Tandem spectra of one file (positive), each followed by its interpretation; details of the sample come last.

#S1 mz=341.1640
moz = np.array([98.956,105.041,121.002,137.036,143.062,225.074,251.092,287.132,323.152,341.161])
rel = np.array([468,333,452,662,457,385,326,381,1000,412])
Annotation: Precursor loses H2O to 323.152, 3 H2O to 287.132. Retention time: 4.1 min.

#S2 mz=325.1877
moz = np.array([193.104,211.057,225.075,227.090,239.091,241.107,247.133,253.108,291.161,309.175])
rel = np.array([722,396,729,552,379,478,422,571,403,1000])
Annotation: Unassigned. Retention time: 4.2 min.

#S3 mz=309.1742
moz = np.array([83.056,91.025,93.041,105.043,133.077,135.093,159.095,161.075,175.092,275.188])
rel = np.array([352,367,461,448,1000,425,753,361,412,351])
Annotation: Not annotated. Retention time: 4.4 min.

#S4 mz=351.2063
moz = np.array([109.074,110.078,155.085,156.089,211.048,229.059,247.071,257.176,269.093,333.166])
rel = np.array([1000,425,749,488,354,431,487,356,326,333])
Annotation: Not annotated. Retention time: 3.8 min.

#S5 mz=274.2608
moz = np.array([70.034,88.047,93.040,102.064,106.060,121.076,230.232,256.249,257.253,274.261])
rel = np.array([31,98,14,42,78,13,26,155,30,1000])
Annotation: Precursor loses H2O to 256.249. Retention time: 4.2 min.

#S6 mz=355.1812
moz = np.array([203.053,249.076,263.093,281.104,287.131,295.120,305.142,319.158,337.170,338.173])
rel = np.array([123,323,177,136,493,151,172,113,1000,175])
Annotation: Reads as metal adduct ion. Retention time: 4.2 min.

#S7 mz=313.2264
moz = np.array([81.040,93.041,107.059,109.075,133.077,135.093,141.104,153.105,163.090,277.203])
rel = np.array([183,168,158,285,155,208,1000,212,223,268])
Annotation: Not annotated. Retention time: 4.1 min.

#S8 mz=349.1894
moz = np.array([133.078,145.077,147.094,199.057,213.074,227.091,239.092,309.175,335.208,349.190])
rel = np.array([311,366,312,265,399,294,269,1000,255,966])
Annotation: No annotation. Retention time: 4.3 min.

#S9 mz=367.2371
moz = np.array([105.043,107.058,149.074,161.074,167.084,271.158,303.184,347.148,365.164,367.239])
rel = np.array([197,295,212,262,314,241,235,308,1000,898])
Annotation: No confident match or formula. Retention time: 4.2 min.

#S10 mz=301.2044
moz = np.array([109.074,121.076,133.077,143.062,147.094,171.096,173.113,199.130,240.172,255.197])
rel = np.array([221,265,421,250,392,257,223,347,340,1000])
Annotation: No confident match or formula. Retention time: 4.0 min.

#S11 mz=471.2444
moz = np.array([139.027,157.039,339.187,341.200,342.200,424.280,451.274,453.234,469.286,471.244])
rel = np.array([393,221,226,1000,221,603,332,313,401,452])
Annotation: Precursor loses H2O to 453.234, C5H7NO3 to 342.200. Retention time: 3.8 min.

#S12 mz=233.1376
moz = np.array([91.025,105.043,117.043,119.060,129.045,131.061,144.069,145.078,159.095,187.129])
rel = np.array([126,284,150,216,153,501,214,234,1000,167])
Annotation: Low-mass fragments fit 119.060 C7H7N2+. Retention time: 3.5 min.

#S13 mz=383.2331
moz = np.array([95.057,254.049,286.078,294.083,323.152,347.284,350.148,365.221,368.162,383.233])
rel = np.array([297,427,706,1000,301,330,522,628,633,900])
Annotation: Precursor loses H2O to 365.221. Retention time: 4.3 min.

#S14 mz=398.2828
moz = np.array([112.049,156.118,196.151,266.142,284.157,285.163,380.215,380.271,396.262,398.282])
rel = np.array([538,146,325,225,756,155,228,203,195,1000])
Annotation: Precursor loses H2O to 380.271. Retention time: 3.6 min.

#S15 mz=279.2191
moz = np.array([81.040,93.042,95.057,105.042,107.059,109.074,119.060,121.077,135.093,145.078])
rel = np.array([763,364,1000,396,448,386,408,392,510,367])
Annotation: Low-mass fragments fit 119.060 C7H7N2+. Retention time: 4.3 min.

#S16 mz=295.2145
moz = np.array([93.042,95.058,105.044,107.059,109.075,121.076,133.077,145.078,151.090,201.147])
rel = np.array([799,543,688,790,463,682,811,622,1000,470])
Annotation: Low-mass fragments fit 121.076 C7H9N2+, 105.044 C6H5N2+. Retention time: 4.1 min.

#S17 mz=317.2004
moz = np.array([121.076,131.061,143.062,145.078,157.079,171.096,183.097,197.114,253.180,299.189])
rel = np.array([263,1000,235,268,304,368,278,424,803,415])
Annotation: Precursor loses H2O to 299.189. Low-mass fragments fit 121.076 C7H9N2+. Retention time: 4.0 min.

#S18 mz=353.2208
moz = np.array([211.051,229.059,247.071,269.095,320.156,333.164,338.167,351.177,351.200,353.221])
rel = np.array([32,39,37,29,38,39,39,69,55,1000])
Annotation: Ion formula probably C20H30N2NaO2+. This scan alone may not settle the call. Retention time: 3.8 min.

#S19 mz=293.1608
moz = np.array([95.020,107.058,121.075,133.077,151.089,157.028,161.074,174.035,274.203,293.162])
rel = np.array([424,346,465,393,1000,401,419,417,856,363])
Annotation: Low-mass fragments fit 121.075 C7H9N2+. Retention time: 3.6 min.

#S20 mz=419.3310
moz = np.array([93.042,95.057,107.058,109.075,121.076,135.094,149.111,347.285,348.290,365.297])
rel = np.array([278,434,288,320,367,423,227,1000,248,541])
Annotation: Low-mass fragments fit 121.076 C7H9N2+. Retention time: 4.3 min.

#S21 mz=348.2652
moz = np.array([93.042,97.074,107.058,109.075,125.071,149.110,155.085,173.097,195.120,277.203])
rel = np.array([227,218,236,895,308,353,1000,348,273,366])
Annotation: Low-mass fragments fit 155.085 C12H11+, 125.071 C6H9N2O+. Retention time: 3.8 min.

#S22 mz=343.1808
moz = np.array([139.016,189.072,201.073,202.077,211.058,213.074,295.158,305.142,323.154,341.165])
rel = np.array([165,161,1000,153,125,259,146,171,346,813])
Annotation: Candidate ion formulas, none certain: C15H27N4O3S+ (60% of fragment height). Retention time: 4.1 min.

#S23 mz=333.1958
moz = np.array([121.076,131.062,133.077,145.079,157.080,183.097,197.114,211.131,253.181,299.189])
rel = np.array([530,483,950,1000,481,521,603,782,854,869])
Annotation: Low-mass fragments fit 121.076 C7H9N2+. Retention time: 3.9 min.

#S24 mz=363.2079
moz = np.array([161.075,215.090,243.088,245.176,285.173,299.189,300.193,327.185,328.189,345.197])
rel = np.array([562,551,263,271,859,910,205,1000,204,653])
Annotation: Precursor loses H2O to 345.197, 2 H2O to 327.185. Retention time: 4.1 min.

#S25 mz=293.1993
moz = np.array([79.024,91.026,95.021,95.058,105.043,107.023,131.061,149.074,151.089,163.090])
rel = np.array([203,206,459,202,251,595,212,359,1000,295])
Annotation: Unassigned. Retention time: 4.3 min.

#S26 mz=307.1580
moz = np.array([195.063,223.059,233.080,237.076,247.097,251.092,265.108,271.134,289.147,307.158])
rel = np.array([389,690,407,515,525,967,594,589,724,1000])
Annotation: Precursor loses H2O to 289.147. Retention time: 4.2 min.

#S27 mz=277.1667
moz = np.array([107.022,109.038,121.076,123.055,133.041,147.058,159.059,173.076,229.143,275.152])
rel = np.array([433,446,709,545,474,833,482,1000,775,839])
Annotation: Low-mass fragments fit 121.076 C7H9N2+. Retention time: 4.0 min.

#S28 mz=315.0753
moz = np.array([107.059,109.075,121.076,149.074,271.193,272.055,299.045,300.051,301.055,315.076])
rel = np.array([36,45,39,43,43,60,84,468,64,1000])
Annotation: Low-mass fragments fit 121.076 C7H9N2+. Retention time: 4.3 min.

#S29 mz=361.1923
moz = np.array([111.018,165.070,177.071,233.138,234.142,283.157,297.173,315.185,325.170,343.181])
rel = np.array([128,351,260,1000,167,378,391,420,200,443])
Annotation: Precursor loses H2O to 343.181, 2 H2O to 325.170, CH2O2 to 315.185. Retention time: 4.0 min.

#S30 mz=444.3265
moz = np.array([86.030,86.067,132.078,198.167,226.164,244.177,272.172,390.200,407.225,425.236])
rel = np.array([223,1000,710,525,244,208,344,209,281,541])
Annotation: Unknown. Retention time: 3.8 min.

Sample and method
Sample origin: Tricholoma pardinum
MS platform: impact HD
Sample metadata: extract: methanol; setting: wild collected, mushroom festival, rural; material: mushroom fruiting body tissue
Title: Mount Pisgah Mushrooms 2019 Samples
